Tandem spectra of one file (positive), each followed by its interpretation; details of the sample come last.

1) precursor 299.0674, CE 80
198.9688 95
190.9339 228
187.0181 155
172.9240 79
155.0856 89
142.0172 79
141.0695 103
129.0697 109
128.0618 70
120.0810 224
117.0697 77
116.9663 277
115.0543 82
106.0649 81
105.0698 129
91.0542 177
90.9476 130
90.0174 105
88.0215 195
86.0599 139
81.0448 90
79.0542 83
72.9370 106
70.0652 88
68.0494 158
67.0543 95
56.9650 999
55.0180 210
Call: Best ion formula, uncertain: C10H16N2NaO5S+. Another ion of the same compound would help confirm this. Some main peaks are unassigned, so the spectrum may be mixed.

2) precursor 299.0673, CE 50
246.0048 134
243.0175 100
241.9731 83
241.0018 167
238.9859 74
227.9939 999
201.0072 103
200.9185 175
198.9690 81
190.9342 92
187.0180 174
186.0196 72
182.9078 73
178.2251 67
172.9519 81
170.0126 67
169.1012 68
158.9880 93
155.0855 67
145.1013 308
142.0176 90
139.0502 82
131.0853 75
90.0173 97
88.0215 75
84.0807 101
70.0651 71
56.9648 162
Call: Likely formula C10H16N2O5S ([M+Na]+, ion C10H16N2NaO5S+). Likely class: Carboxylic acids and derivatives. Another ion of the same compound would help confirm this.
Peaks:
- 241.0018: C7H8NNaO5S+•
- 227.9939: C6H7NNaO5S+ (loss of C4H9N)
- 187.0180: C6H7N2O3S+
- 186.0196: C5H9NNaO3S+
- 172.9519: C3H2NaO5S+
- 170.0126: C3H8NO5S+
- 142.0176: C2H8NO4S+
- 139.0502: C6H7N2O2+
- 131.0853: C10H11+
- 88.0215: C3H6NS+
- 84.0807: C5H10N+
- 70.0651: C4H8N+

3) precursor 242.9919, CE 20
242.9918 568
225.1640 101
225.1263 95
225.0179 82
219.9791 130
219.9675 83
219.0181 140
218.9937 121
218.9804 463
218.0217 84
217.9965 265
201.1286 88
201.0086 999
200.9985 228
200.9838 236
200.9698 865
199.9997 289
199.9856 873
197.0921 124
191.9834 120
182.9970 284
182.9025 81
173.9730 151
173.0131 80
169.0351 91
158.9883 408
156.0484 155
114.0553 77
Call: Precursor loses HNCO to 199.9856.

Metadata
Organism listed for the study: Homo sapiens
Dataset: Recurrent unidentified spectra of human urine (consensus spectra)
